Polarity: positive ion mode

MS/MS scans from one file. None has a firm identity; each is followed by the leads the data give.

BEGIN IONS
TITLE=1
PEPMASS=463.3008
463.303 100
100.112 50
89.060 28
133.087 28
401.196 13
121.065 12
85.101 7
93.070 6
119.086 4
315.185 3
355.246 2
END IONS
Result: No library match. No confident formula. Low-mass fragments fit 133.087 C6H13O3+, 119.086 C9H11+, 100.112 C6H14N+, 93.070 C7H9+, 89.060 C4H9O2+, 85.101 C6H13+. Possible markers: 133.087 (polyethylene glycol unit), 89.060 (polyethylene glycol unit).

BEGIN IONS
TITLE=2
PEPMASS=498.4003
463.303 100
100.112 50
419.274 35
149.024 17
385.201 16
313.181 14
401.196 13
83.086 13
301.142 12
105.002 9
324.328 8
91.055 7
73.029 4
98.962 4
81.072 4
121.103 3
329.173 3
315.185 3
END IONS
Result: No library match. No confident formula. Low-mass fragments fit 100.112 C6H14N+, 91.055 C7H7+, 83.086 C6H11+.

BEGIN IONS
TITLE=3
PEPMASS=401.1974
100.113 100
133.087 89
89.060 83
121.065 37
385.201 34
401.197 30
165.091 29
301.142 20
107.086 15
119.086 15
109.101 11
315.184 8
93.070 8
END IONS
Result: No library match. No confident formula. Low-mass fragments fit 133.087 C6H13O3+, 119.086 C9H11+, 109.101 C8H13+, 107.086 C8H11+, 100.113 C6H14N+, 93.070 C7H9+, 89.060 C4H9O2+. Possible markers: 133.087 (polyethylene glycol unit), 89.060 (polyethylene glycol unit).

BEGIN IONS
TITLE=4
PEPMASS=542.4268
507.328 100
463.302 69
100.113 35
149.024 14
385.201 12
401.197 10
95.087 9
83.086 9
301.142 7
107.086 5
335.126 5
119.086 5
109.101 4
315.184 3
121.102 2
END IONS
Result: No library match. No confident formula. Low-mass fragments fit 119.086 C9H11+, 107.086 C8H11+, 100.113 C6H14N+, 95.087 C7H11+, 83.086 C6H11+.

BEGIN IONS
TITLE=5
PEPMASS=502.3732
463.303 100
133.086 100
100.113 84
89.060 83
291.231 57
121.065 40 C8H9O+
177.112 35
165.090 29
247.206 28 C17H27O+
85.103 23
119.086 13 C9H11+
209.120 12 C15H15N+•
107.087 12 C8H11+
109.101 12 C8H13+
131.072 8
93.070 7 C7H9+
71.087 5
147.079 5
END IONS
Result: Composition C27H52NO7+; not identified further. Likely class: Phenol ethers.

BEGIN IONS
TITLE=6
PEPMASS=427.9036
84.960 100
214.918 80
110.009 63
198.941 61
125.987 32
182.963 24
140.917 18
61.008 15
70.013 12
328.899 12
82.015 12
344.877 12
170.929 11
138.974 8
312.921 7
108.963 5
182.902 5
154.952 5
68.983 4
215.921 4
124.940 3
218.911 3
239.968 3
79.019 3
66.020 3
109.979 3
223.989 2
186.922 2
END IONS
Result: Likely inorganic or metal-containing ion.

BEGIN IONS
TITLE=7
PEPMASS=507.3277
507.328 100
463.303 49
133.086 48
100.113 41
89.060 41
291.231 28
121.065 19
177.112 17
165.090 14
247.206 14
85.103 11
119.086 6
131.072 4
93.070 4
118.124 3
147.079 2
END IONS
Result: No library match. No confident formula. Low-mass fragments fit 119.086 C9H11+, 100.113 C6H14N+, 93.070 C7H9+, 89.060 C4H9O2+. Possible markers: 89.060 (polyethylene glycol unit).

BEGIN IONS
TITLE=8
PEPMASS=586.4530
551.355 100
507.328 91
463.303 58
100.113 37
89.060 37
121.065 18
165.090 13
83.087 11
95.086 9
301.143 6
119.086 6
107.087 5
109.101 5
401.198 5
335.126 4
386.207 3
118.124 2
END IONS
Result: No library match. No confident formula. Low-mass fragments fit 119.086 C9H11+, 109.101 C8H13+, 107.087 C8H11+, 100.113 C6H14N+, 95.086 C7H11+, 89.060 C4H9O2+, 83.087 C6H11+. Possible markers: 89.060 (polyethylene glycol unit).

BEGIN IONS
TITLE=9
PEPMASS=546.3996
507.328 100
133.086 79
89.060 56
291.233 49 C19H31O2+
100.113 47
177.113 31
247.205 22
121.065 20 C8H9O+
165.091 18 C10H13O2+
87.044 18 C4H7O2+
85.102 17 C6H13+
131.071 16 C6H11O3+
358.369 11 C22H48NO2+
209.119 11 C12H17O3+
93.071 8 C7H9+
335.258 7
175.096 6 C8H15O4+
529.372 6
134.088 6
147.080 5 C10H11O+
546.399 5 C29H56NO8+ precursor
221.138 4
71.086 4
END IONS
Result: Composition C29H56NO8+; not identified further.

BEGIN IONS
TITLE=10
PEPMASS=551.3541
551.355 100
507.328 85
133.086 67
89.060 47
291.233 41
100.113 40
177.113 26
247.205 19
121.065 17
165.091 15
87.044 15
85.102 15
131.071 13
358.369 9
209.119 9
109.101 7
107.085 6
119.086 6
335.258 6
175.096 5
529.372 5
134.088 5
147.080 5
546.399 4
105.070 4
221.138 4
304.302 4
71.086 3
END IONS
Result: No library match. No confident formula. Low-mass fragments fit 131.071 C6H11O3+, 119.086 C9H11+, 109.101 C8H13+, 107.085 C8H11+, 100.113 C6H14N+, 89.060 C4H9O2+, 87.044 C4H7O2+, 85.102 C6H13+. Possible markers: 89.060 (polyethylene glycol unit).

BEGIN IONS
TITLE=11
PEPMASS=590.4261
551.355 100
133.086 81
507.327 61
89.060 57
291.233 53 C19H31O2+
177.113 35
247.206 26 C17H27O+
121.065 19 C8H9O+
87.043 18
165.092 14 C10H13O2+
85.101 14 C6H13+
358.368 12 C22H48NO2+
131.071 11 C6H11O3+
590.425 10 C31H60NO9+ precursor
209.119 9 C12H17O3+
175.098 9 C8H15O4+
335.258 8
71.086 8 C5H11+
134.090 7
221.137 7
147.081 6 C10H11O+
98.961 4
529.371 4
573.395 3
163.113 3
546.398 3
END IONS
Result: Tentative composition C31H60NO9+. Likely class: Phenol ethers.

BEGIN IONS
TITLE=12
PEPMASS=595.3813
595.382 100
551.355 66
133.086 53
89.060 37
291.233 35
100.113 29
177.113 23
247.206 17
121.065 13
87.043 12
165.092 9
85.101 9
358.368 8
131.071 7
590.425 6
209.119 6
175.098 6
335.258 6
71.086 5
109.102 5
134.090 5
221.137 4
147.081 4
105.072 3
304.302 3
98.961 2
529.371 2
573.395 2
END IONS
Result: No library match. No confident formula. Low-mass fragments fit 131.071 C6H11O3+, 109.102 C8H13+, 100.113 C6H14N+, 89.060 C4H9O2+, 85.101 C6H13+, 71.086 C5H11+. Possible markers: 89.060 (polyethylene glycol unit).

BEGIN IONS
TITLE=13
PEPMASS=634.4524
595.382 100
551.355 70
133.086 57 C6H13O3+
89.060 40 C4H9O2+
291.233 37 C19H31O2+
177.113 24 C8H17O4+
247.206 16 C17H27O+
121.065 14 C8H9O+
634.451 13 C33H64NO10+ precursor
87.043 12
165.092 10 C10H13O2+
85.101 10 C6H13+
131.071 8 C6H11O3+
617.425 8 C33H61O10+
590.425 7
209.119 6 C12H17O3+
175.098 6 C8H15O4+
335.258 6 C21H35O3+
71.086 5 C5H11+
134.090 5
147.081 4 C10H11O+
98.961 3
573.395 2
163.113 2
END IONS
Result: Composition C33H64NO10+; not identified further. Likely class: Phenol ethers.

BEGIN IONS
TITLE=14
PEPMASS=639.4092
639.407 100 C33H60NaO10+ precursor
595.382 89 C31H56NaO9+
551.355 62 C29H52NaO8+
133.086 50 C6H13O3+
89.060 35 C4H9O2+
291.233 33 C19H31O2+
177.113 21 C8H17O4+
247.206 14 C17H27O+
121.065 12 C8H9O+
634.451 12
87.043 11
165.092 9 C10H13O2+
85.101 8 C6H13+
131.071 7 C6H11O3+
617.425 7
209.119 6 C12H17O3+
175.098 6 C8H15O4+
335.258 5
71.086 5 C5H11+
109.102 4 C8H13+
134.090 4
147.081 4 C10H11O+
105.072 3
304.302 3
98.961 2
573.395 2
163.113 2
END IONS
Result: [M+Na]+ of C33H60O10; best candidate, uncertain: Nonoxynol-9, CCCCCCCCCc1ccc(OCCOCCOCCOCCOCCOCCOCCOCCOCCO)cc1. Likely class: Phenol ethers.
Ranked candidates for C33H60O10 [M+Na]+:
- Nonoxynol-9, CCCCCCCCCc1ccc(OCCOCCOCCOCCOCCOCCOCCOCCOCCO)cc1: 58%
- not listed: 42%

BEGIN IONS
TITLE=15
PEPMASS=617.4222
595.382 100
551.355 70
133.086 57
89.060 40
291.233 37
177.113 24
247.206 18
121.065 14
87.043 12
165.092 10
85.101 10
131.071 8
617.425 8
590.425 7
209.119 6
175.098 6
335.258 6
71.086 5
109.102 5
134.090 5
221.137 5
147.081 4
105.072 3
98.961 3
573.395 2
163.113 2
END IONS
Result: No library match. No confident formula. Low-mass fragments fit 131.071 C6H11O3+, 89.060 C4H9O2+, 85.101 C6H13+, 71.086 C5H11+. Possible markers: 89.060 (polyethylene glycol unit).

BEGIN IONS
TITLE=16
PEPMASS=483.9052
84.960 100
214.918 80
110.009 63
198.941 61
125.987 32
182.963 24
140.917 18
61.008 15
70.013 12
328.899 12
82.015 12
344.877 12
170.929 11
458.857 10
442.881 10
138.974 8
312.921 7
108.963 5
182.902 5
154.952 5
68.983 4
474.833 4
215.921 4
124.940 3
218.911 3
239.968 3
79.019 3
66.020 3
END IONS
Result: Likely inorganic or metal-containing ion.

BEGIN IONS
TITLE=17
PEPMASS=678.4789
639.405 100
133.086 57 C6H13O3+
89.060 38 C4H9O2+
291.232 32 C19H31O2+
596.385 25
177.112 23 C8H17O4+
247.206 14 C17H27O+
87.043 13 C4H7O2+
634.451 11 C33H64NO10+
85.102 11 C6H13+
678.480 11 C35H68NO11+ precursor
131.072 10
175.098 7 C8H15O4+
71.087 6
617.426 6 C33H61O10+
98.962 5
209.118 5 C12H17O3+
304.300 5 C21H38N+
134.090 4
335.257 4
109.103 4
149.094 2
END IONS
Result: Tentative composition C35H68NO11+.

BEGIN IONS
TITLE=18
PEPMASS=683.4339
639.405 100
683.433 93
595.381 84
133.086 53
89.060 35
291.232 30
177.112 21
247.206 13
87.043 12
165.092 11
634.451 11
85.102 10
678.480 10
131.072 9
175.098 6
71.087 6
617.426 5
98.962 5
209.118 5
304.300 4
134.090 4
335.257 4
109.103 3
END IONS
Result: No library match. No confident formula. Low-mass fragments fit 165.092 C10H13O2+, 89.060 C4H9O2+, 87.043 C4H7O2+, 85.102 C6H13+. Possible markers: 89.060 (polyethylene glycol unit).

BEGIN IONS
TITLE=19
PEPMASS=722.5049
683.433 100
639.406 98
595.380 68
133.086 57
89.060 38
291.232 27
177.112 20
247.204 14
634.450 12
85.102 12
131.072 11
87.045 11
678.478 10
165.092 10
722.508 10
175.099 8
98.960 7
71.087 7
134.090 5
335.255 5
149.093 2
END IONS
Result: Tentative composition C37H72NO12+. Some main peaks are unassigned, so the spectrum may be mixed.
